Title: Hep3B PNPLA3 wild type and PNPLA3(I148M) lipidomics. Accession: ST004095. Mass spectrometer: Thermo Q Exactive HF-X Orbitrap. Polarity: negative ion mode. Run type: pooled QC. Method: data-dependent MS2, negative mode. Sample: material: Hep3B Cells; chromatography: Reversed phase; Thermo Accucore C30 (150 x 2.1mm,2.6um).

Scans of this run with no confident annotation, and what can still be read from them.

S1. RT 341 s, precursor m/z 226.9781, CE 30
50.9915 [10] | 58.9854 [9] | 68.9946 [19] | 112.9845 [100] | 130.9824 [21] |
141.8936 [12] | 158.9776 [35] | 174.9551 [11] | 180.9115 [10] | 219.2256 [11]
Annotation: Reads as inorganic or metal-containing ion. Confidence 0.80.

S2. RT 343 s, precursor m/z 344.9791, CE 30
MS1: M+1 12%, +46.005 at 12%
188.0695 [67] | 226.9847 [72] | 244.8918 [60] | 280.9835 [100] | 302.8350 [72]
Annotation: Reads as inorganic or metal-containing ion. Confidence 0.65.

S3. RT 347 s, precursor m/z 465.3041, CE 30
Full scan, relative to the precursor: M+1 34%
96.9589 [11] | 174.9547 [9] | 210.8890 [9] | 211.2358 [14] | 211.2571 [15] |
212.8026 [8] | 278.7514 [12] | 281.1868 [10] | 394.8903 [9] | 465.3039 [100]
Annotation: Best ion formula, uncertain: C27H45O4S-. A better scan would help confirm this.

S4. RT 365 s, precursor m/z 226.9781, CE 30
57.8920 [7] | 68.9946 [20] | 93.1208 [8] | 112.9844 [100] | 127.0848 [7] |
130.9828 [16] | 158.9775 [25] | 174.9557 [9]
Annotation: Reads as inorganic or metal-containing ion. Confidence 0.80.

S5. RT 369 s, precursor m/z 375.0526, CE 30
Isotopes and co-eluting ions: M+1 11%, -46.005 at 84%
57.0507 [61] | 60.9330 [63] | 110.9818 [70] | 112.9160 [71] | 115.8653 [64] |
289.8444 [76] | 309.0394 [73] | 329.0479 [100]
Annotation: Reads as inorganic or metal-containing ion. Confidence 0.65.

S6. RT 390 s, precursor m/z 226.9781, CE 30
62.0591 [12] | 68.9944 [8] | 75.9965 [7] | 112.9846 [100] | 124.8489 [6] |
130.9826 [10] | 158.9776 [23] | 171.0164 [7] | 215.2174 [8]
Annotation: Reads as inorganic or metal-containing ion. Confidence 0.80.

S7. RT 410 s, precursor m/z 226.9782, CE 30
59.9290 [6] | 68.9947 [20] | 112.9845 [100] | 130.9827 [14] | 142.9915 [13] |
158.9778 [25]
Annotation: Reads as inorganic or metal-containing ion. Confidence 0.80.

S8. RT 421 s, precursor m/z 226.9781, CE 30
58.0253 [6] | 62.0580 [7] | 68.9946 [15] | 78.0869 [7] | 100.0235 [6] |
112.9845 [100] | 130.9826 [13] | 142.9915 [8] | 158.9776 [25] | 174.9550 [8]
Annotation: Reads as inorganic or metal-containing ion. Confidence 0.80.

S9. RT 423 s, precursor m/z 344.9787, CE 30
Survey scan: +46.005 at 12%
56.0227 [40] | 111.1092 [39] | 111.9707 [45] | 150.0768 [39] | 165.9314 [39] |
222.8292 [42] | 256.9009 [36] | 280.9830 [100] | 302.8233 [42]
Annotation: Reads as inorganic or metal-containing ion. Confidence 0.65.

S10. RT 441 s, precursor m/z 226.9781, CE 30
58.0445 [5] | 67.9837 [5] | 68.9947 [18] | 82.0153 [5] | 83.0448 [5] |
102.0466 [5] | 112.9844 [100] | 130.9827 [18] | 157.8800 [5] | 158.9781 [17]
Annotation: Reads as inorganic or metal-containing ion. A better scan would help confirm this. Confidence 0.78.

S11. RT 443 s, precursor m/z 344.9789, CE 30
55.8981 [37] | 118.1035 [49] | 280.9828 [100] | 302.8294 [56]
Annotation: Reads as inorganic or metal-containing ion. Confidence 0.65.

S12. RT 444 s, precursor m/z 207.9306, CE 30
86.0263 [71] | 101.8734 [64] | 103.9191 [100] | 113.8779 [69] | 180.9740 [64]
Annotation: Reads as inorganic or metal-containing ion. Confidence 0.65.

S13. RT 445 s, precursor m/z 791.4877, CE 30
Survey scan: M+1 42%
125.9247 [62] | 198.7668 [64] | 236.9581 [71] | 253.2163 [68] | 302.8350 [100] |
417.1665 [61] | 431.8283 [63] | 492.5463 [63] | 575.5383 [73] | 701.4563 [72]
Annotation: The ion is C44H72O10P-. A better scan would help confirm this. Some main peaks are unassigned, so the spectrum may be mixed.

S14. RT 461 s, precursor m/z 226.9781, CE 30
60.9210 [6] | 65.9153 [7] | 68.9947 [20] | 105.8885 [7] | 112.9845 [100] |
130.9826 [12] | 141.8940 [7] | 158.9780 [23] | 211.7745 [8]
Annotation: Reads as inorganic or metal-containing ion. A better scan would help confirm this. Confidence 0.78.

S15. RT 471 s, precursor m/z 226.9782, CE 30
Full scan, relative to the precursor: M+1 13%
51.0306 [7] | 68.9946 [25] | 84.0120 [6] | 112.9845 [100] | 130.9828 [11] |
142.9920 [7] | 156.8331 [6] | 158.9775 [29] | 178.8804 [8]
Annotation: Reads as inorganic or metal-containing ion. Confidence 0.80.

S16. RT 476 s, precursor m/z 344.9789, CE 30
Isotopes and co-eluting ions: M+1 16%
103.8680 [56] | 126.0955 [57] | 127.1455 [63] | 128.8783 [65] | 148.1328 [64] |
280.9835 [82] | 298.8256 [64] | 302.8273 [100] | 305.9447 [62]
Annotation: Reads as inorganic or metal-containing ion. Confidence 0.65.

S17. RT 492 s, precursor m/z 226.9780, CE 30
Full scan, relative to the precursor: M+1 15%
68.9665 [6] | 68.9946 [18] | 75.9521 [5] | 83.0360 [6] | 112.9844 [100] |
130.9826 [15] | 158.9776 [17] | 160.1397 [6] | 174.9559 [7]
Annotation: Reads as inorganic or metal-containing ion. A better scan would help confirm this. Confidence 0.78.

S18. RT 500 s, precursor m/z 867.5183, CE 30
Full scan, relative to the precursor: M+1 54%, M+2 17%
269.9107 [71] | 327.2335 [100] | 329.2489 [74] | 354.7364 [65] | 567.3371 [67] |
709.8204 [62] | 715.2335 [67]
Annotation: Best ion formula, uncertain: C50H76O10P-.

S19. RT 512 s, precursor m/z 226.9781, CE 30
68.9946 [20] | 80.0640 [5] | 112.9845 [100] C2F3O2- | 130.9824 [8] | 158.9776 [26]
Annotation: Best ion formula, uncertain: C4HF6O4-. A better scan would help confirm this. Confidence 0.69.

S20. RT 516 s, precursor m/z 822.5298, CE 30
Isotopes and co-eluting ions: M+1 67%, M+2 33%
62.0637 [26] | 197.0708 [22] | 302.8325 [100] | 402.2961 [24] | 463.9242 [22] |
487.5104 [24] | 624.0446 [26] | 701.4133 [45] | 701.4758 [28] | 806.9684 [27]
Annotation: Best ion formula, uncertain: C45H77NO10P-. A better scan would help confirm this. Some main peaks are unassigned, so the spectrum may be mixed.

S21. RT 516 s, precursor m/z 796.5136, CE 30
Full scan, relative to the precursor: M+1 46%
197.0189 [23] | 227.2011 [93] C14H27O2- | 301.2169 [88] C20H29O2- | 302.8257 [100] | 322.8603 [23] |
548.2625 [27] C25H43NO10P- | 586.7203 [31] | 699.5078 [24] C42H69NO7-• | 793.6366 [24]
Annotation: Best ion formula, uncertain: C43H75NO10P-. Confidence 0.74.

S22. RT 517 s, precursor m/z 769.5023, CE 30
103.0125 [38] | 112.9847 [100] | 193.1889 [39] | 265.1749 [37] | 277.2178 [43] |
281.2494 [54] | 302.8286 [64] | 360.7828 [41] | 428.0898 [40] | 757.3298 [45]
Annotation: Best ion formula, uncertain: C42H74O10P-. Some main peaks are unassigned, so the spectrum may be mixed. The spectrum may be mixed.

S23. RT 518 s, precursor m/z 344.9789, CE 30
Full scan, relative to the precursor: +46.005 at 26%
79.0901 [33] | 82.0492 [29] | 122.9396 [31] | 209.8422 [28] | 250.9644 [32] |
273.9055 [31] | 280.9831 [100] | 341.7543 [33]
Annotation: Reads as inorganic or metal-containing ion. Confidence 0.65.

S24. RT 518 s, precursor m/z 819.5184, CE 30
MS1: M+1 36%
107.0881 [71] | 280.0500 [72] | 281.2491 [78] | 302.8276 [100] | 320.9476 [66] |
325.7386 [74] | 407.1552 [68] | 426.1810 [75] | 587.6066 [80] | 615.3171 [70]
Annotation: The ion is C46H76O10P-. A better scan would help confirm this.

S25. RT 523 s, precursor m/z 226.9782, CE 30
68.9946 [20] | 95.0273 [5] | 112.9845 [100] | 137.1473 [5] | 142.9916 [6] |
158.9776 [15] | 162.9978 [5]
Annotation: Best ion formula, uncertain: C4HF6O4-.

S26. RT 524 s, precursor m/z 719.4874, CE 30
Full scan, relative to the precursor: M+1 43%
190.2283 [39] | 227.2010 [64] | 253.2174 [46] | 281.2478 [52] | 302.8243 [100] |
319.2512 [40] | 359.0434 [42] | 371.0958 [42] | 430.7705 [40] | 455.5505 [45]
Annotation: Best ion formula, uncertain: C38H72O10P-.

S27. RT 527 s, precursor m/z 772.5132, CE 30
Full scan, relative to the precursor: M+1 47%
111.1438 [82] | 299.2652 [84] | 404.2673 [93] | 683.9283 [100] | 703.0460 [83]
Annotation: Best ion formula, uncertain: C41H75NO10P-. Some main peaks are unassigned, so the spectrum may be mixed.

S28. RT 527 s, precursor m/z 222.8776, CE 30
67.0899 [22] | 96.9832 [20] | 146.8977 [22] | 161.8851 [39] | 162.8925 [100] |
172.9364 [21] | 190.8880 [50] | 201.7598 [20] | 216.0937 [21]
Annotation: Reads as inorganic or metal-containing ion. Confidence 0.80.

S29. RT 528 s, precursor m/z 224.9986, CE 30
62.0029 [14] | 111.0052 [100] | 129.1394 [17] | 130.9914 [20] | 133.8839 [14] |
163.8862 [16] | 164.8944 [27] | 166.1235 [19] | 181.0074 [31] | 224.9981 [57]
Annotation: Formula: undetermined. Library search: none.

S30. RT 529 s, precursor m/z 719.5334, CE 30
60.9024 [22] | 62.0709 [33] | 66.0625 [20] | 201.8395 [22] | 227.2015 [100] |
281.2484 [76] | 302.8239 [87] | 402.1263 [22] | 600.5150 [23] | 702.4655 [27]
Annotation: The ion is C38H76N2O8P-. A better scan would help confirm this. Some main peaks are unassigned, so the spectrum may be mixed. The spectrum may be mixed.

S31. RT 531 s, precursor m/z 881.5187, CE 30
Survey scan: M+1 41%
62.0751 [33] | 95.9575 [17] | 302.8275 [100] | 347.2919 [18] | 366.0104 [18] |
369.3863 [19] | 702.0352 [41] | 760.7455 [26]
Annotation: Best ion formula, uncertain: C47H78O13P-. A better scan would help confirm this. Some main peaks are unassigned, so the spectrum may be mixed.

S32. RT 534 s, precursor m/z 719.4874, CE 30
78.9578 [15] | 168.0423 [82] C8H8O4-• | 227.2012 [39] C14H27O2- | 253.2168 [21] C16H29O2- | 255.2322 [18] C16H31O2- |
281.2481 [37] C18H33O2- | 302.8271 [30] | 302.8446 [12] | 659.5123 [100] | 704.2721 [10]
Annotation: The ion is C38H72O10P-. Class: Glycerophospholipids. Confidence 0.99. The spectrum may be mixed.

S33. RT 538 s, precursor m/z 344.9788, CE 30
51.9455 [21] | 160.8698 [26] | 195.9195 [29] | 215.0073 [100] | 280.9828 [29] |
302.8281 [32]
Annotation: Reads as inorganic or metal-containing ion. Confidence 0.65.

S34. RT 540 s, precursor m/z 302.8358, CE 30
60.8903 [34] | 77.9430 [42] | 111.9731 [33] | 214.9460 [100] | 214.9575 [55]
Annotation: Reads as inorganic or metal-containing ion. Confidence 0.65. The spectrum may be mixed.
